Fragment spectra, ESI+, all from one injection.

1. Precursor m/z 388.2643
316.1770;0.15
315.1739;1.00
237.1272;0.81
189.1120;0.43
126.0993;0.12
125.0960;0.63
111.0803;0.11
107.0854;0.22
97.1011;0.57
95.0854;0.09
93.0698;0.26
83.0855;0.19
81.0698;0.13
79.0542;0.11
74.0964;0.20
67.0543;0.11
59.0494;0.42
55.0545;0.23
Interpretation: Fragments with one fitting formula: 125.0960 C8H13O+, 111.0803 C7H11O+, 107.0854 C8H11+, 97.1011 C7H13+, 95.0854 C7H11+, 93.0698 C7H9+, 83.0855 C6H11+, 81.0698 C6H9+, 79.0542 C6H7+, 74.0964 C4H12N+, 67.0543 C5H7+, 59.0494 C3H7O+, 55.0545 C4H7+. Formula candidates: C27H34NO+ (score 0.26, explains 80%). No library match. Retention 334 s.

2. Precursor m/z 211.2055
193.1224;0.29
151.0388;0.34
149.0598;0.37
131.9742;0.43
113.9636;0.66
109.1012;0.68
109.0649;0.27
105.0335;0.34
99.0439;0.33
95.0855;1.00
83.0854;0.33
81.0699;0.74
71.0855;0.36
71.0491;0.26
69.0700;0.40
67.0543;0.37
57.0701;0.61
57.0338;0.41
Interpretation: The ion is C14H27O+. Retention 6 s.

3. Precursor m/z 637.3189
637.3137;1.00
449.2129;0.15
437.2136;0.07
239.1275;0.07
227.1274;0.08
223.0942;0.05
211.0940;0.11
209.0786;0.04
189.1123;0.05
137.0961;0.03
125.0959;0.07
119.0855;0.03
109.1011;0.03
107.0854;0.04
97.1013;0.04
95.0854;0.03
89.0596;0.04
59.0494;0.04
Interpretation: Fragments with one fitting formula: 137.0961 C9H13O+, 125.0959 C8H13O+, 119.0855 C9H11+, 109.1011 C8H13+, 107.0854 C8H11+, 97.1013 C7H13+, 95.0854 C7H11+, 89.0596 C4H9O2+, 59.0494 C3H7O+. Formula candidates: C31H50NaO12+ (score 0.31, explains 100%). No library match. Retention 353 s.

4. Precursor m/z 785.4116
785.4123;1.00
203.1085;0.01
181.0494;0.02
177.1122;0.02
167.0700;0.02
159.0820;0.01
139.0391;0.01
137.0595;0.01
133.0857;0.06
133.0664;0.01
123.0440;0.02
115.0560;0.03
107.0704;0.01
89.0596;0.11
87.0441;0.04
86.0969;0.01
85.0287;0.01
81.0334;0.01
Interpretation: Fragments with one fitting formula: 137.0595 C8H9O2+, 133.0857 C6H13O3+, 123.0440 C7H7O2+, 107.0704 C4H11O3+, 89.0596 C4H9O2+, 87.0441 C4H7O2+, 81.0334 C5H5O+. No confident formula. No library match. Retention 211 s.

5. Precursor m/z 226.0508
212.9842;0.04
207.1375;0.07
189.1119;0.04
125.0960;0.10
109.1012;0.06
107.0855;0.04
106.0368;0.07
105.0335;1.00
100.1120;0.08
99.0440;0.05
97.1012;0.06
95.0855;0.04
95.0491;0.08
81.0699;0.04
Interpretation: No confident formula. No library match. Retention 361 s.

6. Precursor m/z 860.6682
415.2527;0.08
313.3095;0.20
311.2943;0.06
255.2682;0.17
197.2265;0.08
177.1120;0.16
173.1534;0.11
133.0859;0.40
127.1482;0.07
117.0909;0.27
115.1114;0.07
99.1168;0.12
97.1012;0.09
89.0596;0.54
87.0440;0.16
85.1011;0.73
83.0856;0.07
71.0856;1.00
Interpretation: C44H94NO14+; most likely C44H90O14 as [M+NH4]+. No structure assigned. Likely class: Organooxygen compounds. Retention 549 s.
Peak formulas, by exact mass: 71.0856: C5H11+ | 83.0856: C6H11+ | 85.1011: C6H13+ | 87.0440: C4H7O2+ | 89.0596: C4H9O2+ | 97.1012: C7H13+ | 99.1168: C7H15+ | 115.1114: C7H15O+ | 117.0909: C6H13O2+ | 127.1482: C9H19+ | 133.0859: C6H13O3+ | 173.1534: C10H21O2+ | 177.1120: C8H17O4+ | 197.2265: C14H29+ | 255.2682: C17H35O+ | 311.2943: C20H39O2+ | 313.3095: C20H41O2+ | 415.2527: C18H39O10+
Possible structures for C44H90O14 [M+NH4]+ (probability): 0.07 CCCCCCCCCCCCCCOCC(C)OCC(C)OCC(C)OCC(C)OCCOCCOCCOCCOCCOCCOCCOCCOCCO (in silico) | 0.05 CCCCCCCCCCCCOCC(C)OCC(C)OCC(C)OCC(C)OCC(C)OCC(C)OCCOCCOCCOCCOCCOCCOCCO (in silico) | 0.88 not listed

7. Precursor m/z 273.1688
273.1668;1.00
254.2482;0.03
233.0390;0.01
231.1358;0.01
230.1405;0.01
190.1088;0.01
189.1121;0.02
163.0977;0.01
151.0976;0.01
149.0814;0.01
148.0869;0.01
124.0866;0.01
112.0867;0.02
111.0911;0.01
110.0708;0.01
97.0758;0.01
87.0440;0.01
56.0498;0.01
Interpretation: Fragments with one fitting formula: 163.0977 C8H11N4+, 151.0976 C7H11N4+, 148.0869 C8H10N3+, 124.0866 C6H10N3+, 112.0867 C5H10N3+, 111.0911 C6H11N2+, 110.0708 C5H8N3+, 97.0758 C5H9N2+, 87.0440 C4H7O2+, 56.0498 C3H6N+. No confident formula. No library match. Retention 684 s.

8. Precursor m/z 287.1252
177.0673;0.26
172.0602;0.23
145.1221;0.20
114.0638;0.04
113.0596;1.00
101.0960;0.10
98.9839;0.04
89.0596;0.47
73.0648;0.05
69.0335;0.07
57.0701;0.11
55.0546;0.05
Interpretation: C10H24O7P+; most likely C10H23O7P as [M+H]+. No structure assigned. Likely class: Organic phosphoric acids and derivatives. Retention 147 s.
Peak formulas, by exact mass: 55.0546: C4H7+ | 57.0701: C4H9+ | 69.0335: C4H5O+ | 73.0648: C4H9O+ | 89.0596: C4H9O2+ | 98.9839: H4O4P+ | 101.0960: C6H13O+ | 113.0596: C6H9O2+ | 145.1221: C8H17O2+ | 177.0673: C7H14O3P+
Possible structures for C10H23O7P [M+H]+ (probability): 0.09 CCCCOCCOCCOP(=O)(O)OCCO (in silico) | 0.06 2-[2-(2-butoxyethoxy)ethoxy]ethyl dihydrogen phosphate, CCCCOCCOCCOCCOP(=O)(O)O (in silico) | 0.85 not listed

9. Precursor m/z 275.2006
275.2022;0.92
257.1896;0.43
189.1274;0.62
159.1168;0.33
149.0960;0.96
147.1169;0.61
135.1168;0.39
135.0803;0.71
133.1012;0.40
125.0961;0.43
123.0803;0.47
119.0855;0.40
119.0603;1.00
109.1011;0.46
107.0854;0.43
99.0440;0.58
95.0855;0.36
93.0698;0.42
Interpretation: Neutral losses: H2O to 257.1896. Fragments with one fitting formula: 159.1168 C12H15+, 149.0960 C10H13O+, 147.1169 C11H15+, 135.1168 C10H15+, 135.0803 C9H11O+, 133.1012 C10H13+, 125.0961 C8H13O+, 123.0803 C8H11O+, 119.0855 C9H11+, 109.1011 C8H13+, 107.0854 C8H11+, 99.0440 C5H7O2+, 95.0855 C7H11+, 93.0698 C7H9+. No confident formula. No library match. Retention 231 s.

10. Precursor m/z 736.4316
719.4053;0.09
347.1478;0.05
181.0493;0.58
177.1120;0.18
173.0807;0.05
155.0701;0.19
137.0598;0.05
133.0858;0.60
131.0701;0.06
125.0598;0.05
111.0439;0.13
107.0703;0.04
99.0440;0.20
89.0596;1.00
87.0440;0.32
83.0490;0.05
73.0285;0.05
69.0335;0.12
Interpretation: C32H66NO17+; most likely C32H62O17 as [M+NH4]+. No structure assigned. Retention 206 s.
Peak formulas, by exact mass: 69.0335: C4H5O+ | 73.0285: C3H5O2+ | 83.0490: C5H7O+ | 87.0440: C4H7O2+ | 89.0596: C4H9O2+ | 99.0440: C5H7O2+ | 107.0703: C4H11O3+ | 111.0439: C6H7O2+ | 125.0598: C7H9O2+ | 131.0701: C6H11O3+ | 133.0858: C6H13O3+ | 137.0598: C8H9O2+ | 155.0701: C8H11O3+ | 173.0807: C8H13O4+ | 177.1120: C8H17O4+ | 181.0493: C9H9O4+ | 347.1478: C19H23O6+ | 719.4053: C32H63O17+ (NH3 lost)
Possible structures for C32H62O17 [M+NH4]+ (probability): 0.12 OCCOCCOCCOCCOCCOCCOCCOC1COC2C(OCCOCCOCCOCCOCCOCCO)COC12 (in silico) | 0.88 not listed

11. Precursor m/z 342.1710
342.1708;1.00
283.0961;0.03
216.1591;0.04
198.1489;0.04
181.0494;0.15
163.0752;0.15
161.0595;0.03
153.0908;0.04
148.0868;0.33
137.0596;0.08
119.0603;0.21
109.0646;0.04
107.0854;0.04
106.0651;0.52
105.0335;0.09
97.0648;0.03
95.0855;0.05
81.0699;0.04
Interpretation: Fragments with one fitting formula: 153.0908 C9H13O2+, 148.0868 C8H10N3+, 137.0596 C8H9O2+, 119.0603 C7H7N2+, 109.0646 C7H9O+, 107.0854 C8H11+, 106.0651 C7H8N+, 97.0648 C6H9O+, 95.0855 C7H11+, 81.0699 C6H9+. No confident formula. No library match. Retention 278 s.

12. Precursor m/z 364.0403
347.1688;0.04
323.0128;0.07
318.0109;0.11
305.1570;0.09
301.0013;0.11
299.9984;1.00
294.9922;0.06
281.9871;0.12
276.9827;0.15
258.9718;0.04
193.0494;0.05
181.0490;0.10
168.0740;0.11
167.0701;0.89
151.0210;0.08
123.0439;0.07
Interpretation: Fragments with one fitting formula: 123.0439 C7H7O2+. No confident formula. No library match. Retention 101 s.

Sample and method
Source given for the study: built environment
MS platform: Q Exactive
Material: vinyl surface swab
Surface location: elevatorFloor
Method: C18 positive ESI Q Exactive Plus
Extract: 50% ethanol
Setting: office building
Data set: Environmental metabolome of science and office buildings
Keywords: built environment
